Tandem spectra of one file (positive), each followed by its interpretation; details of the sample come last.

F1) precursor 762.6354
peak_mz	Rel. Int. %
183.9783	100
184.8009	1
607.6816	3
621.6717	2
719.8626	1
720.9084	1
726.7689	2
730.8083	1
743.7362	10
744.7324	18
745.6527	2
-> Tentative composition C43H89NO7P+. A better scan would help confirm this. Eluted at 1405 s.

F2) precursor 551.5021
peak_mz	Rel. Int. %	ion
95.0850	35	C7H11+
97.1006	12	C7H13+
109.1008	28	C8H13+
111.1164	5	C8H15+
123.1165	16	C9H15+
125.1321	3	C9H17+
137.1322	9	C10H17+
139.1479	1
151.1477	4	C11H19+
165.1633	2	C12H21+
179.1796	1
211.2047	2	C14H27O+
221.2257	4	C16H29+
239.2365	23	C16H31O+
284.2939	1
298.3105	1
495.2641	2
551.5025	100	C35H67O4+ (precursor)
-> Ion formula C35H67O4+; adduct and structure open. Likely class: Glycerolipids. Eluted at 1410 s.

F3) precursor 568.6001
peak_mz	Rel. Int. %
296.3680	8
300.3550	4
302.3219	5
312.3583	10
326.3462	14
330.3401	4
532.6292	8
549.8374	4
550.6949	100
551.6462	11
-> Reads as inorganic or metal-containing ion. A better scan would help confirm this. Eluted at 1407 s.

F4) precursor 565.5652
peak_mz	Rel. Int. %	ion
265.2687	1
281.2588	85	C17H33N2O+
282.2057	18
283.0885	1
299.2505	25
309.2769	100	C20H37O2+
310.2553	18
327.3152	34
497.3465	1
536.6328	4
537.6625	2
546.6849	4
547.6013	27
548.5801	2
565.5609	12	C36H73N2O2+ (precursor)
-> Tentatively N-[2-(hexadecanoylamino)ethyl]octadecanamide, CCCCCCCCCCCCCCCCCC(=O)NCCNC(=O)CCCCCCCCCCCCCCC or a related isomer (C36H72N2O2, [M+H]+). A better scan would help confirm this. Eluted at 1399 s.
Possible structures for C36H72N2O2 [M+H]+ (probability): N-[2-(hexadecanoylamino)ethyl]octadecanamide, CCCCCCCCCCCCCCCCCC(=O)NCCNC(=O)CCCCCCCCCCCCCCC (0.69); other (0.31)

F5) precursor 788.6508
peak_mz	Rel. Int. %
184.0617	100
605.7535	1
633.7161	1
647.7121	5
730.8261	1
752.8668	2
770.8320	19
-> Tentative composition C45H91NO7P+. A better scan would help confirm this. Eluted at 1408 s.

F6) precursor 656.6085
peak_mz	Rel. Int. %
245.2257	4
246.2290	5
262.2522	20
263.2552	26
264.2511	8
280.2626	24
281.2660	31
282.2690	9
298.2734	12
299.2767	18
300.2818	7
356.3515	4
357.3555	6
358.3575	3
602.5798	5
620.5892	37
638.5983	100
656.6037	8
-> Tentative composition C40H80NO5+. What was isolated is the M+2 isotope of that ion. Eluted at 1410 s.

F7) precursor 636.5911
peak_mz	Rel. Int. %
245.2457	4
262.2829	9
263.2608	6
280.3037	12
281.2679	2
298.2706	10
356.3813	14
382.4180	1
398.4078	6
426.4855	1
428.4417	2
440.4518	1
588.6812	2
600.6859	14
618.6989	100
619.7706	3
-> Ion formula C40H78NO4+; adduct and structure open. A better scan would help confirm this. Some main peaks are unassigned, so the spectrum may be mixed. Eluted at 1403 s.

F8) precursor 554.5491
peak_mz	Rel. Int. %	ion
284.2580	26	C17H34NO2+
312.2891	100	C19H38NO2+
316.3203	14	C19H42NO2+
340.3202	5	C21H42NO2+
344.3515	4
536.5391	28	C35H70NO2+
-> A weak lead: Cer 35:0;O2, C35H71NO3, [M+H]+. Eluted at 1397 s.

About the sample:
Source given for the study: soil microbial community
Mass spectrometer: LTQ Orbitrap Velos Pro
Study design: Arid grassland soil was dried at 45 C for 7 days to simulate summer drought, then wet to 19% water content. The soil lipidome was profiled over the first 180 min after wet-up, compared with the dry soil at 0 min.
This injection: time: 10 min after wet-up; treatment: rewetting with water to 19% gravimetric water; method: LC-MS/MS positive mode, reversed-phase lipidomics; material: arid grassland soil
Project: Influence of drought and wet-up on the soil lipidome (PNNL Soils SFA)
